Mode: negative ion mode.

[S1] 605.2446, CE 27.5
strong (>30%): 561.255 [C26H41O13- (loss of CO2)] 191.056 [C7H11O6-] 149.045 [C5H9O5-] 99.009 [C4H3O3-] 96.960 59.014 [C2H3O2-]
medium (5-30%): 233.066 203.056 [C8H11O6-] 173.045 [C7H9O5-] 161.046 [C6H9O5-] 131.035 [C5H7O4-] 113.025 [C5H5O3-] 101.024 [C4H5O3-] 89.024 [C3H5O3-] 85.030 [C4H5O2-] 73.029 [C3H5O2-] 71.014 [C3H3O2-]
weak (<5%): 143.035 125.025 119.035 93.035 [C6H5O-] 79.957
Ion formula probably C27H41O15-. (p = 0.83).

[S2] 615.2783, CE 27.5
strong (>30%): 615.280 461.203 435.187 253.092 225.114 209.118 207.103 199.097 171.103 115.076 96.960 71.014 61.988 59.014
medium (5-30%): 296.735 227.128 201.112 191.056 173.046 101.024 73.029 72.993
Low-mass fragments fit 173.046 C7H9O5-, 171.103 C9H15O3-, 73.029 C3H5O2-, 72.993 C2HO3-, 71.014 C3H3O2-, 59.014 C2H3O2-.

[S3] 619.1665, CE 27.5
strong (>30%): 121.029 [C7H5O2-]
medium (5-30%): 323.135 [C13H23O9-] 295.082 [C14H15O7-] 96.960
weak (<5%): 296.086 293.123 191.056 173.045 155.035 122.033 111.045 101.024 98.956 93.035 89.024 71.014 59.014
Ion formula probably C29H31O15-. (p = 0.74).

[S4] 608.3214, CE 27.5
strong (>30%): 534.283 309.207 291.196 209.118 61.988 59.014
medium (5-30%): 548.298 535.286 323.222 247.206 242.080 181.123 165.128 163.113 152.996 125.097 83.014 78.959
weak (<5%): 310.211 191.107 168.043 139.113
Ion formula probably C28H51NO11P-.

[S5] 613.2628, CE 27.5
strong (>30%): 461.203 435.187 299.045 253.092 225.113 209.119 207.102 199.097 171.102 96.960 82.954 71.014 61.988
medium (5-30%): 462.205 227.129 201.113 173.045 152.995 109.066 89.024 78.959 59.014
Low-mass fragments fit 109.066 C7H9O-, 89.024 C3H5O3-, 71.014 C3H3O2-, 59.014 C2H3O2-. Commonly read as 89.024 (lactate), though other structures fit.

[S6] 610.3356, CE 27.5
strong (>30%): 536.299 [C25H47NO9P- (loss of C3H6O2)] 311.223 [C18H31O4-]
medium (5-30%): 537.302 293.212 [C18H29O3-] 211.134 [C12H19O3-] 199.134 [C11H19O3-] 197.118 [C11H17O3-] 78.959 [O3P-] 59.014 [C2H3O2-]
weak (<5%): 465.226 312.227 242.080 [C7H17NO6P-] 191.056 181.123 [C11H17O2-] 173.045 169.123 168.043 152.996 [C3H6O5P-] 129.092 [C7H13O2-] 113.097 80.965 61.988
A weak lead: LPC 18:2;O2, C26H50NO9P, [M+CH3COO]-. (p = 0.51).

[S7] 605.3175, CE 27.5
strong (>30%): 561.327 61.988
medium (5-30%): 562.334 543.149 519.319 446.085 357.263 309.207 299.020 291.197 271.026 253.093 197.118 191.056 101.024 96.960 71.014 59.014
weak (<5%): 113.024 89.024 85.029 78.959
Low-mass fragments fit 101.024 C4H5O3-, 71.014 C3H3O2-, 59.014 C2H3O2-.

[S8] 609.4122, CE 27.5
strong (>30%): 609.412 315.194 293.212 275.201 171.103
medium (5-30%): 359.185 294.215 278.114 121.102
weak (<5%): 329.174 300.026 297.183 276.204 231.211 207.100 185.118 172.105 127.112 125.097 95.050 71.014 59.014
Low-mass fragments fit 121.102 C9H13-, 59.014 C2H3O2-.

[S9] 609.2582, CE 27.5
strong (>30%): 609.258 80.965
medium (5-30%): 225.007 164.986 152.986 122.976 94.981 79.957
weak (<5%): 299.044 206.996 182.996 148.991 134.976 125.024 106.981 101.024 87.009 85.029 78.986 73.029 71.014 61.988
Low-mass fragments fit 101.024 C4H5O3-, 71.014 C3H3O2-.

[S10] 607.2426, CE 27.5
strong (>30%): 607.242 [precursor] 80.965 [HO3S-]
medium (5-30%): 225.007 [C6H9O7S-] 164.986 [C4H5O5S-] 152.986 [C3H5O5S-] 122.976 [C2H3O4S-] 94.981 [CH3O3S-] 79.957 78.986 [CH3O2S-] 71.014 [C3H3O2-]
weak (<5%): 299.044 [C9H15O9S-] 243.018 206.996 182.997 [C4H7O6S-] 148.991 [C4H5O4S-] 134.976 [C3H3O4S-] 125.024 [C6H5O3-] 106.981 [C2H3O3S-] 101.024 [C4H5O3-] 87.009 [C3H3O3-] 85.030 [C4H5O2-] 73.030
Ion formula probably C27H43O13S-. (p = 0.63).

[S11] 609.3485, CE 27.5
strong (>30%): 505.338 [C26H49O9-] 59.014 [C2H3O2-]
medium (5-30%): 565.358 523.350 [C26H51O10- (loss of C3H2O3)] 506.341 361.297 [C20H41O5-] 113.024 [C5H5O3-] 101.024 [C4H5O3-] 85.029 [C4H5O2-] 71.014 [C3H3O2-]
weak (<5%): 524.351 359.277 201.149 191.056 171.139 161.046 125.024 99.009 83.014 73.029 61.988 57.034 [C3H5O-]
Likely formula C29H54O13 ([M-H]-, ion C29H53O13-). (p = 0.86).

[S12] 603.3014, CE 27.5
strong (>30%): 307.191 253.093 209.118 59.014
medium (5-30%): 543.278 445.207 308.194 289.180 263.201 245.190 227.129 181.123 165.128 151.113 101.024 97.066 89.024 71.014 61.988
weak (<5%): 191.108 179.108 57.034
Composition C29H47O13-; not identified further.

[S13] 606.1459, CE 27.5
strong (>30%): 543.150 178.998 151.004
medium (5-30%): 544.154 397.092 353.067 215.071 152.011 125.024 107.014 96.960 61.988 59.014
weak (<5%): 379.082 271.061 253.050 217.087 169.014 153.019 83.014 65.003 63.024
Low-mass fragments fit 125.024 C6H5O3-, 59.014 C2H3O2-.

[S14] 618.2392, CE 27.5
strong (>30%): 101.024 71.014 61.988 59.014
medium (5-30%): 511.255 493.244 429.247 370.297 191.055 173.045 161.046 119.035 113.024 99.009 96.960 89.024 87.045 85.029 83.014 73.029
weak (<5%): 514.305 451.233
Low-mass fragments fit 113.024 C5H5O3-, 101.024 C4H5O3-, 99.009 C4H3O3-, 89.024 C3H5O3-, 87.045 C4H7O2-, 85.029 C4H5O2-, 83.014 C4H3O2-, 73.029 C3H5O2-, 71.014 C3H3O2-, 59.014 C2H3O2-. Commonly read as 113.024 (hexuronic acid or hexose fragment), though other structures fit.

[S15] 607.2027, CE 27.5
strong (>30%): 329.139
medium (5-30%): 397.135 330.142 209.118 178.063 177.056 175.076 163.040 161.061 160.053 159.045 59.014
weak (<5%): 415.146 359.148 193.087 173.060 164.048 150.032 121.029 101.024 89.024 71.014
Likely formula C29H36O14 ([M-H]-, ion C29H35O14-).

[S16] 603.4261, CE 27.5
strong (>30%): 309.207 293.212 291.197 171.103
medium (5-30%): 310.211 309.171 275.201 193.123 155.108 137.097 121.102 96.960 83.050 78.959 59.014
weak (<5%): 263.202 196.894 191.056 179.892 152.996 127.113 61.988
Low-mass fragments fit 155.108 C9H15O2-, 137.097 C9H13O-, 121.102 C9H13-, 83.050 C5H7O-, 59.014 C2H3O2-.

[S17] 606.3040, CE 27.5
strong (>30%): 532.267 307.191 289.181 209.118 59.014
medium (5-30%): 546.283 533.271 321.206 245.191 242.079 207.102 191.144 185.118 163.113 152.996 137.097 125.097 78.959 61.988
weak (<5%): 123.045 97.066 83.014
Low-mass fragments fit 125.097 C8H13O-, 59.014 C2H3O2-.

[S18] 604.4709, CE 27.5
strong (>30%): 568.495 [C34H66NO5- (loss of HCl)]
medium (5-30%): 604.472 [precursor] 569.503 314.270 271.227 253.217 [C16H29O2-] 225.223 [C15H29O-]
weak (<5%): 595.433 532.568 502.022 194.920 175.163 119.874 73.029
A weak lead: Cer 34:1;O4, C34H67NO5, [M+Cl]-. (p = 0.68).

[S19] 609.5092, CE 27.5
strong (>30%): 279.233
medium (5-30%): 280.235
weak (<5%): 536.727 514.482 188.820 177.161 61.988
Ion formula probably C37H69O6-.

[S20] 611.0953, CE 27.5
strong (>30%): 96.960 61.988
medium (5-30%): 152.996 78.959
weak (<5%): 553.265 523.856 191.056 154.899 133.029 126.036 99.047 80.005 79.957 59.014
Reads as inorganic or metal-containing ion. (p = 0.80).

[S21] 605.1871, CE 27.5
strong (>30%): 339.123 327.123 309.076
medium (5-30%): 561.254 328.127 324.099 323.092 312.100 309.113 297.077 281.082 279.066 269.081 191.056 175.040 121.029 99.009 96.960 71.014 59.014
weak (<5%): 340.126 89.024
Likely formula C29H34O14 ([M-H]-, ion C29H33O14-).

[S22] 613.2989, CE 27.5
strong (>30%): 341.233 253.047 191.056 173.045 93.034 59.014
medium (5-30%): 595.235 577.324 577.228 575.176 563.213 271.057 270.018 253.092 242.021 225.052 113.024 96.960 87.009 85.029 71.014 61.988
Neutral losses: HCl to 577.324. Low-mass fragments fit 93.034 C6H5O-, 87.009 C3H3O3-, 85.029 C4H5O2-, 71.014 C3H3O2-, 59.014 C2H3O2-. Commonly read as 93.034 (phenolate), though other structures fit.

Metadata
Source given for the study: Calystegia hederacea
MS platform: Q Exactive
Study: Reference metabolome of Calystegia hederacea, several tissues, redundant spectra removed
